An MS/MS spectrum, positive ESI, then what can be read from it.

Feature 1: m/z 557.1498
- vs, over 50%: 136.059
- s, 15 to 50%: 152.056	112.052	216.087
- m, 4 to 15%: 113.058	97.032	358.877	134.035 [C6H4N3O+]	338.041	382.945	137.059	115.863	149.065	232.081	233.074	417.965	191.050	308.052	446.896	109.051 [C4H5N4+]	161.064	249.085	197.123	347.157	120.869	312.292	457.115 [C18H18N8O5P+]	502.230	181.057	197.017	220.014	238.069	295.125	495.252	347.958	201.126
ID: Best ion formula, uncertain: C19H26N8O10P+. It comes off at 147 s.
Possible structures for C19H25N8O10P [M+H]+ (probability): N=c1ccn(C2CC(OP(=O)(O)OCC3OC(n4cnc5c(O)nc(=N)[nH]c54)CC3O)C(CO)O2)c(O)n1 (20%) | Nc1ccn(C2CC(O)C(COP(=O)(O)OC3CC(n4cnc5c(=O)[nH]c(N)nc54)OC3CO)O2)c(=O)n1 (4%) | something else (76%)

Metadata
Species named by the depositors: Pseudomonas aeruginosa group
Instrument: maXis
Sample metadata: health: cystic fibrosis; setting: pH 8; material: sputum culture in artificial CF medium
Dataset: WinCF pH Experiments
